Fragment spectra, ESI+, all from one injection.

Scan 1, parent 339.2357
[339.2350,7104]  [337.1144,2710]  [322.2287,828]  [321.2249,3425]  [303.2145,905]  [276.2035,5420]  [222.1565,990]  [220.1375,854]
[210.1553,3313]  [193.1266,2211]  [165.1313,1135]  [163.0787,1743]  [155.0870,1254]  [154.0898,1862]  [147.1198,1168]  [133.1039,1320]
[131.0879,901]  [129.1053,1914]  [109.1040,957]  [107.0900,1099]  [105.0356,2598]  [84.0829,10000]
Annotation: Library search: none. Formula: undetermined. Mass differences fit H2O to 321.2249. It comes off at 267 s.

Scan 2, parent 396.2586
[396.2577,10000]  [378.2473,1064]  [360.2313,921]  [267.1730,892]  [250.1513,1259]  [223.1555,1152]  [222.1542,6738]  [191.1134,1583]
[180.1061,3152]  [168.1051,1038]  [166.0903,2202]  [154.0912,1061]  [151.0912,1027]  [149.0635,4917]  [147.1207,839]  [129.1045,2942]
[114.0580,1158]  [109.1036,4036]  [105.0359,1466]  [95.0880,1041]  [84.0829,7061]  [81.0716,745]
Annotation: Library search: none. Formula: undetermined. Mass differences fit H2O to 378.2473. Small ions: 81.0716 C6H9+. It comes off at 268 s.

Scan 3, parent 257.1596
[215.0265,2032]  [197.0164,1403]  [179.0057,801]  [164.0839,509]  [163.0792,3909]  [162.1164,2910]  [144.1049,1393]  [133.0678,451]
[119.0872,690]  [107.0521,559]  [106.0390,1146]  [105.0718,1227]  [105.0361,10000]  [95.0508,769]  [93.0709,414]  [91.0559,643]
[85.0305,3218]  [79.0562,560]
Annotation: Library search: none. Formula: undetermined. Small ions: 85.0305 C4H5O2+, 79.0562 C6H7+. It comes off at 280 s.

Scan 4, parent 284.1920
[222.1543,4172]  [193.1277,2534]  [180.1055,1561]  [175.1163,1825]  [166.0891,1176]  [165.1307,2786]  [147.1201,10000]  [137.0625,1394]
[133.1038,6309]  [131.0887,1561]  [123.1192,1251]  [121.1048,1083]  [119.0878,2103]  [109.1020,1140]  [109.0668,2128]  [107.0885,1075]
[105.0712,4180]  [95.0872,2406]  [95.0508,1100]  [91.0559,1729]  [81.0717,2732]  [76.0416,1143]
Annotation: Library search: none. Formula: undetermined. Mass differences fit C3H9NO2 to 193.1277. Small ions: 109.1020 C8H13+, 95.0872 C7H11+, 81.0717 C6H9+. It comes off at 281 s.

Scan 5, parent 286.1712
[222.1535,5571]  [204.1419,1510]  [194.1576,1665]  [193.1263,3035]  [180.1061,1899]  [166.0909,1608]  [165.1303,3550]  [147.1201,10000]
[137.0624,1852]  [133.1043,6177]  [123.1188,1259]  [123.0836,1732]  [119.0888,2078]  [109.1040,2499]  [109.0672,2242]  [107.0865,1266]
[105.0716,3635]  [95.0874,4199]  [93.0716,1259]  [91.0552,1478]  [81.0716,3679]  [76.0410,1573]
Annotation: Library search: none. Formula: undetermined. Mass differences fit CH2O2 + H2O to 222.1535. Small ions: 123.1188 C9H15+, 107.0865 C8H11+, 95.0874 C7H11+, 93.0716 C7H9+, 81.0716 C6H9+, 76.0410 C2H6NO2+. It comes off at 282 s.

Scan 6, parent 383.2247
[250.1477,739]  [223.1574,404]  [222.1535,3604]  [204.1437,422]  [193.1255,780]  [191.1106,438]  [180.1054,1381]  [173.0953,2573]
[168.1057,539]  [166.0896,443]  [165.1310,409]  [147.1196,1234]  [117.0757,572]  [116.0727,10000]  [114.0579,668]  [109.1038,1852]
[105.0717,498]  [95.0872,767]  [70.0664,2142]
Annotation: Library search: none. Formula: undetermined. Small ions: 116.0727 C5H10NO2+, 95.0872 C7H11+, 70.0664 C4H8N+. It comes off at 287 s.

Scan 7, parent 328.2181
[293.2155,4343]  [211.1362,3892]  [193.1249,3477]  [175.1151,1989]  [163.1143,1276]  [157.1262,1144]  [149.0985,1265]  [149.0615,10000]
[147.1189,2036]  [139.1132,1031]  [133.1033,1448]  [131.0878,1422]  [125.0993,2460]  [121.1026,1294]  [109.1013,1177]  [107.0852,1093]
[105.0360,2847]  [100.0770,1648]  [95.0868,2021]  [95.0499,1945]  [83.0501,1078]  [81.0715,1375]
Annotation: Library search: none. Formula: undetermined. Small ions: 121.1026 C9H13+, 95.0868 C7H11+, 81.0715 C6H9+. It comes off at 296 s.

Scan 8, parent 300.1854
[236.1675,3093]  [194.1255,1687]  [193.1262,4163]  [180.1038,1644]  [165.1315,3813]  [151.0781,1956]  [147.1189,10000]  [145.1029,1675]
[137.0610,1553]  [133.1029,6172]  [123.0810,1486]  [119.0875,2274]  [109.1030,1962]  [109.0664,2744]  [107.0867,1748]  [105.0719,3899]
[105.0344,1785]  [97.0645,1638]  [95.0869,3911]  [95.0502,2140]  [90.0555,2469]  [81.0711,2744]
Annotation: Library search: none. Formula: undetermined. Mass differences fit CH2O2 + H2O to 236.1675. Small ions: 109.1030 C8H13+, 107.0867 C8H11+, 95.0869 C7H11+, 90.0555 C3H8NO2+, 81.0711 C6H9+. It comes off at 298 s.

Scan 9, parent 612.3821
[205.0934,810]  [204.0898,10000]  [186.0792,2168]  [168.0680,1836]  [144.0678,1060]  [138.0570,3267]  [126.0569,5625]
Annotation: Composition C32H54NO10+; not identified further. Some main peaks are unassigned, so the spectrum may be mixed. It comes off at 298 s.

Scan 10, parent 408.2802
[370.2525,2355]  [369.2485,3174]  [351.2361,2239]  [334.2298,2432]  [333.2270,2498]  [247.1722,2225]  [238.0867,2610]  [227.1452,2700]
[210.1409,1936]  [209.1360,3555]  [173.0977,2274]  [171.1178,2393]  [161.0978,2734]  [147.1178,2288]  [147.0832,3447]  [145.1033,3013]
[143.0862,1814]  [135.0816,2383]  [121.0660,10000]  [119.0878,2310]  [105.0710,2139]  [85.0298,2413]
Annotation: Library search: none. Formula: undetermined. Small ions: 85.0298 C4H5O2+. It comes off at 300 s.

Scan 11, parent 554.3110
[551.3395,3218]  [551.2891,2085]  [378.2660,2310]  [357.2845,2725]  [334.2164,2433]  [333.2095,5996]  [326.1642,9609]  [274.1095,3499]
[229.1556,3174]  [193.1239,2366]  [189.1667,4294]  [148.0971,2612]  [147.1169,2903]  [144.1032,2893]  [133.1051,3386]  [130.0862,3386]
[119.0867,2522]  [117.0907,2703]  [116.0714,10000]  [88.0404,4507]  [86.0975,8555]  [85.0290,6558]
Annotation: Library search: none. Tentative formulas, best first: C27H49NNaO7S+ (96% of fragment height). Small ions: 116.0714 C5H10NO2+, 88.0404 C3H6NO2+, 86.0975 C5H12N+. It comes off at 317 s.

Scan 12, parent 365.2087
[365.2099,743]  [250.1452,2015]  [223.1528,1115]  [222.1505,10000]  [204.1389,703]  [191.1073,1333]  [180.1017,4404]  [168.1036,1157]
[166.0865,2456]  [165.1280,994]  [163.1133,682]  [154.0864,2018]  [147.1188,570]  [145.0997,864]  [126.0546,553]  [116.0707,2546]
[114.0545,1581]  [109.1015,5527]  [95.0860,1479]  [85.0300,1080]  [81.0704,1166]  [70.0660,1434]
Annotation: Ion C19H29N2O5+, likely [M+H]+ of C19H28N2O5; structure open. (p = 0.73). It comes off at 325 s.
Peaks: 70.0660: C4H8N+; 81.0704: C6H9+; 85.0300: C4H5O2+; 95.0860: C7H11+; 109.1015: C8H13+; 114.0545: C5H8NO2+; 116.0707: C5H10NO2+; 126.0546: C6H8NO2+; 145.0997: C11H13+; 147.1188: C11H15+; 154.0864: C8H12NO2+; 163.1133: C11H15O+; 165.1280: C11H17O+; 166.0865: C9H12NO2+; 168.1036: C9H14NO2+; 180.1017: C10H14NO2+; 191.1073: C12H15O2+; 204.1389: C13H18NO+; 222.1505: C13H20NO2+; 250.1452: C14H20NO3+; 365.2099: C19H29N2O5+ (precursor)

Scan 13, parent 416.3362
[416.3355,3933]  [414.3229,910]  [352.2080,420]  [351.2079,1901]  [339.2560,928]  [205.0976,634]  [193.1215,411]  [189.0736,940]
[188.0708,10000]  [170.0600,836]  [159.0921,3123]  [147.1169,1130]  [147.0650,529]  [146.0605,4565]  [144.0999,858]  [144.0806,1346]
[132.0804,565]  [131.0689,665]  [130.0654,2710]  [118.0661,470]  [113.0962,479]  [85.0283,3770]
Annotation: Composition C23H46NO5+; not identified further. This scan alone may not settle the call. It comes off at 338 s.

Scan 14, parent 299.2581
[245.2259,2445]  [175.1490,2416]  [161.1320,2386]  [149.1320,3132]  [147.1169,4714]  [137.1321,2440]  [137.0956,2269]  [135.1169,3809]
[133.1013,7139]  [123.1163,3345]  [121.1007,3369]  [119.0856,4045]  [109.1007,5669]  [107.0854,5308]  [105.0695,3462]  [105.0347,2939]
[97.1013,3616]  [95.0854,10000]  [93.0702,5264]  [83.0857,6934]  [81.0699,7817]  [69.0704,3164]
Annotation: A weak lead: FA 18:1;O, C18H34O3, [M+H]+. (p = 0.51). It comes off at 338 s.
Peaks: 69.0704: C5H9+; 81.0699: C6H9+; 83.0857: C6H11+; 93.0702: C7H9+; 95.0854: C7H11+; 97.1013: C7H13+; 105.0695: C8H9+; 107.0854: C8H11+; 109.1007: C8H13+; 119.0856: C9H11+; 121.1007: C9H13+; 123.1163: C9H15+; 133.1013: C10H13+; 135.1169: C10H15+; 137.0956: C9H13O+; 137.1321: C10H17+; 147.1169: C11H15+; 149.1320: C11H17+; 161.1320: C12H17+; 245.2259: C18H29+

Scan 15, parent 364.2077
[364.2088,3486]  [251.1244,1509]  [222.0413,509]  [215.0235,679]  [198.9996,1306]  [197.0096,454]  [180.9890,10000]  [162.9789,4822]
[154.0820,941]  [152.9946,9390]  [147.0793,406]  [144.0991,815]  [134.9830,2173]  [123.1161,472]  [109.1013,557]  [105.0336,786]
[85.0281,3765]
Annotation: Tentative composition C18H31NNaO5+. Another ion of the same compound would help confirm this. It comes off at 346 s.

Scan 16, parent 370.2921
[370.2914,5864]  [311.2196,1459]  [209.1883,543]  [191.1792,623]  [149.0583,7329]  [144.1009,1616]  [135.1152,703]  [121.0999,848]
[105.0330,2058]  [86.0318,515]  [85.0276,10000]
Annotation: A weak lead: CAR 14:1, C21H40NO4, [M]+. This scan alone may not settle the call. (p = 0.54). It comes off at 362 s.
Peaks: 85.0276: C4H5O2+; 105.0330: C7H5O+; 121.0999: C9H13+; 135.1152: C10H15+; 144.1009: C7H14NO2+; 149.0583: C9H9O2+; 191.1792: C14H23+; 209.1883: C14H25O+; 311.2196: C18H31O4+

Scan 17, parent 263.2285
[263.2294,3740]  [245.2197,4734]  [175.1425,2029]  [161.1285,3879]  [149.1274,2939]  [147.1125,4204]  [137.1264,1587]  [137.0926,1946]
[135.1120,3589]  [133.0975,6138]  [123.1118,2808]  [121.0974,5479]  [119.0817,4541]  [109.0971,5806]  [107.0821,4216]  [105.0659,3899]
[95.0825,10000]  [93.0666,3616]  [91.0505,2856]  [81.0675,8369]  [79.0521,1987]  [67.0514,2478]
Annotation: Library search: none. Formula: undetermined. Mass differences fit H2O to 245.2197. It comes off at 404 s.

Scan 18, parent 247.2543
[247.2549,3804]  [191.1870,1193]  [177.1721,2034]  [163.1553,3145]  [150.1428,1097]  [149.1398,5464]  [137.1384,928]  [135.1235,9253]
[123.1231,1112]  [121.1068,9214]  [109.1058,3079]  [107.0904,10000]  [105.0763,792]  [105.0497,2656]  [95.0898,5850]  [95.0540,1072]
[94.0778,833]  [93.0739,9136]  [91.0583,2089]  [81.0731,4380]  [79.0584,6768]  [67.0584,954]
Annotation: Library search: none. Formula: undetermined. It comes off at 430 s.

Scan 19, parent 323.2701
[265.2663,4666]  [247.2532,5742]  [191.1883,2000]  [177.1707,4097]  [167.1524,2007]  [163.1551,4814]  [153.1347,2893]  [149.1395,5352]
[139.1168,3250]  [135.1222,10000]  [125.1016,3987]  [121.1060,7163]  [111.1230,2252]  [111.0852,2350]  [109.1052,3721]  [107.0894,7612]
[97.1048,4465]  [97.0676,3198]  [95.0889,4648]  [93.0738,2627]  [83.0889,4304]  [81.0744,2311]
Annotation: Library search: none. Formula: undetermined. It comes off at 432 s.

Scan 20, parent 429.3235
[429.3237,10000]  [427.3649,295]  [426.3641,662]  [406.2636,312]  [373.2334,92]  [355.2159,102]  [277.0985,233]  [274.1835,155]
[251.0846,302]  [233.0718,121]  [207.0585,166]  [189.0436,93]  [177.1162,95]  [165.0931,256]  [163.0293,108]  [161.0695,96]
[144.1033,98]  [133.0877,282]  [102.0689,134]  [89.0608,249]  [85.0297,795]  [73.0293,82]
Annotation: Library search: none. Formula: undetermined. Small ions: 89.0608 C4H9O2+, 85.0297 C4H5O2+, 73.0293 C3H5O2+. It comes off at 443 s.

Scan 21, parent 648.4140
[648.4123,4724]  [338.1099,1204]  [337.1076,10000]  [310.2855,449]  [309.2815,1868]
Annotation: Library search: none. Tentative formulas, best first: C36H58NO9+ (95% of fragment height). It comes off at 492 s.

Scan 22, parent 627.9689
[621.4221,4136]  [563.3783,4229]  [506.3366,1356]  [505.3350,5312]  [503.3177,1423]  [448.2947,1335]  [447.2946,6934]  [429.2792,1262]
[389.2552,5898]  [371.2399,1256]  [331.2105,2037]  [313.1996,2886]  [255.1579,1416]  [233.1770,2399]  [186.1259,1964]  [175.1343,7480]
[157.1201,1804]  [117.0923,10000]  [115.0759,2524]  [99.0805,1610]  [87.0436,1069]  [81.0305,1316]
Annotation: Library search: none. Formula: undetermined. Small ions: 87.0436 C4H7O2+. It comes off at 518 s.

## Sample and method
Species: Homo sapiens
MS platform: maXis
Preparation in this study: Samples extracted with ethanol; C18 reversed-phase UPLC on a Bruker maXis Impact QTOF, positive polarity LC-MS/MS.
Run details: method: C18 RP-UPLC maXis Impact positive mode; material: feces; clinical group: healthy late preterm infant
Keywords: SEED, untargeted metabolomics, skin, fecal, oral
